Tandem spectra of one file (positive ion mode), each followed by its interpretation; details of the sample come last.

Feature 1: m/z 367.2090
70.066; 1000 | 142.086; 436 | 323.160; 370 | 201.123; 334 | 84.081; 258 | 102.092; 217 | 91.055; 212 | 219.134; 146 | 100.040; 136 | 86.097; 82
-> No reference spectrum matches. Formula: undetermined. By mass alone: 142.086 C7H12NO2+, 102.092 C5H12NO+, 100.040 C4H6NO2+, 91.055 C7H7+, 86.097 C5H12N+, 84.081 C5H10N+. Retention time: 9.1 min.

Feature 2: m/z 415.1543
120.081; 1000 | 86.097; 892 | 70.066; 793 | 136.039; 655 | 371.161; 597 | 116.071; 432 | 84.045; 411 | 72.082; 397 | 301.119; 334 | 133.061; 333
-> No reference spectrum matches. Formula: undetermined. By mass alone: 120.081 C8H10N+, 116.071 C5H10NO2+, 86.097 C5H12N+, 84.045 C4H6NO+. Retention time: 9.1 min.

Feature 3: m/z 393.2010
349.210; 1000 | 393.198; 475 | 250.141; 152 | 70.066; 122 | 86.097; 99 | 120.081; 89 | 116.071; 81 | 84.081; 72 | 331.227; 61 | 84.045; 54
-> Ion C18H30N2NaO6+, likely [M+Na]+ of C18H30N2O6; structure open. Retention time: 9.1 min.
Peak assignments: 70.066 C4H8N+; 84.045 C4H6NO+; 84.081 C5H10N+; 86.097 C5H12N+; 116.071 C5H10NO2+; 120.081 C8H10N+; 250.141 C12H21NNaO3+; 349.210 C17H30N2NaO4+; 393.198 C18H30N2NaO6+ (precursor)

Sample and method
Organism or sample type: Streptomyces clavuligerus
Sample metadata: strain: ATCC 27064
Project: Streptomyces clavuligerus Lab
Accession: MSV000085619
